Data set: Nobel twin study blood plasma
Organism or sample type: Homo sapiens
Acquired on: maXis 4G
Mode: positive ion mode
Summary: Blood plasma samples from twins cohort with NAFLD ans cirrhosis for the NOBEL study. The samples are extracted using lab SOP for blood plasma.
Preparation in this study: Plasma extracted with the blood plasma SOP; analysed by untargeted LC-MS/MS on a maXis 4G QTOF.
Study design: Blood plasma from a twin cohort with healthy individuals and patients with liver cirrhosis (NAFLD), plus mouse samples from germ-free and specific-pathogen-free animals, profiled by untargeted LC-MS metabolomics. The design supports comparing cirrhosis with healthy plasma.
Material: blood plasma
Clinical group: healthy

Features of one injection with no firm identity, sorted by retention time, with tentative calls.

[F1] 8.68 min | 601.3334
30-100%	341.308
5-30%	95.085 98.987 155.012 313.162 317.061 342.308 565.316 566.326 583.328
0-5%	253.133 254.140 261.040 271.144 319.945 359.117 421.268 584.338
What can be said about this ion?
Composition C27H54O12P+; not identified further. A better scan would help confirm this.

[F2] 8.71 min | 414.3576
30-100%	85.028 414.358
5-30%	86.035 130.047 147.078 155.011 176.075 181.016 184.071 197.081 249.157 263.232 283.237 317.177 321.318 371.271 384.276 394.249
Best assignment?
Best ion formula, uncertain: C24H48NO4+.

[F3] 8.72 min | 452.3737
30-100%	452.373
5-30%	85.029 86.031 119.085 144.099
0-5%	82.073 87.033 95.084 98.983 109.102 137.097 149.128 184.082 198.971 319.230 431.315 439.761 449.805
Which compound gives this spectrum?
Best ion formula, uncertain: C27H50NO4+. Confidence 0.80.
Annotated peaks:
  85.029 = C4H5O2+
  109.102 = C8H13+
  119.085 = C9H11+
  452.373 = precursor

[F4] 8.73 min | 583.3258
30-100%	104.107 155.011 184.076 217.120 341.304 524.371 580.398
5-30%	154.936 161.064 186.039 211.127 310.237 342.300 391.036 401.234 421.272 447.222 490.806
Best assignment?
Losses from the precursor: C6H10O5 to 421.272. Low-mass fragments fit 104.107 C5H14NO+. No confident formula. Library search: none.

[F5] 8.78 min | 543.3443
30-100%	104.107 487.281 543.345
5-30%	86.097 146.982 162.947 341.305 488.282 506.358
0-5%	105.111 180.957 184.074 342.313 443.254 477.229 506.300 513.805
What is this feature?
Losses from the precursor: C4H8 to 487.281. Low-mass fragments fit 104.107 C5H14NO+, 86.097 C5H12N+. No confident formula. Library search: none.

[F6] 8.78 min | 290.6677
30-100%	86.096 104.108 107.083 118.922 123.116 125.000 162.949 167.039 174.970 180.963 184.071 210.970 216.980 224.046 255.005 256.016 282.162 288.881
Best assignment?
No confident formula. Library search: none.

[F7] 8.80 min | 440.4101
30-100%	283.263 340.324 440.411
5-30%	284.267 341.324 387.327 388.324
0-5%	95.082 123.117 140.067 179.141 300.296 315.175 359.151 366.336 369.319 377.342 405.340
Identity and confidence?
Best ion formula, uncertain: C27H54NO3+.

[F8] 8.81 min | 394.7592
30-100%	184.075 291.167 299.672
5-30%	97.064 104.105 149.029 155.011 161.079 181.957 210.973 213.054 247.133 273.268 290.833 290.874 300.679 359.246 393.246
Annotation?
No confident formula. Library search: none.

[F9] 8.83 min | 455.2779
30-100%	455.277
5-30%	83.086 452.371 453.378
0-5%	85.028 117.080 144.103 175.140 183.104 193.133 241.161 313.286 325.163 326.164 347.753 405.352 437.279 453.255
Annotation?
Low-mass fragments fit 83.086 C6H11+. No confident formula. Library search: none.

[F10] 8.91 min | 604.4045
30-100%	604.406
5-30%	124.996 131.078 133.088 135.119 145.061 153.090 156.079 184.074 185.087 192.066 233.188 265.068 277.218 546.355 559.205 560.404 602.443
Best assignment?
Low-mass fragments fit 145.061 C5H9N2O3+. No confident formula. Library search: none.

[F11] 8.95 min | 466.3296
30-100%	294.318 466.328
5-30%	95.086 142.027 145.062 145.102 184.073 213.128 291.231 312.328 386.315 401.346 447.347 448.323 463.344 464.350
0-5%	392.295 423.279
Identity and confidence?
Best ion formula, uncertain: C23H49NO6P+.

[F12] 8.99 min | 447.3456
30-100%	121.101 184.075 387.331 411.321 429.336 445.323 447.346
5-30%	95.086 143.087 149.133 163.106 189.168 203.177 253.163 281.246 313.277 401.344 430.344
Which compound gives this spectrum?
Losses from the precursor: H2O to 429.336. Low-mass fragments fit 149.133 C11H17+, 121.101 C9H13+, 95.086 C7H11+. No confident formula. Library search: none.

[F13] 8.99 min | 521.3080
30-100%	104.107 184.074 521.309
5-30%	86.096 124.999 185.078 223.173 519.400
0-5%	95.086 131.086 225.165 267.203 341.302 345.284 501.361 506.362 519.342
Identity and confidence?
Low-mass fragments fit 104.107 C5H14NO+, 86.096 C5H12N+. No confident formula. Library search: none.

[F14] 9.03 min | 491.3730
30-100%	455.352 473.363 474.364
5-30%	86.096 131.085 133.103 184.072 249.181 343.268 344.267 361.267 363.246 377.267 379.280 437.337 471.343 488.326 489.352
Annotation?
Composition C30H51O5+; not identified further. A better scan would help confirm this. Confidence 0.96.
Annotated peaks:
  131.085 = C10H11+
  184.072 = C9H12O4+•
  377.267 = C23H37O4+
  455.352 = C30H47O3+ (2 H2O lost)
  473.363 = C30H49O4+ (H2O lost)

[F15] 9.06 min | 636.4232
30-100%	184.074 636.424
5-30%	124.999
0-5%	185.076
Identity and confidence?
Likely formula C32H62NO9P ([M+H]+, ion C32H63NO9P+). Class: Glycerophospholipids. Confidence 0.85.
Annotated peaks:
  124.999 = C2H6O4P+
  184.074 = C5H15NO4P+
  636.424 = precursor
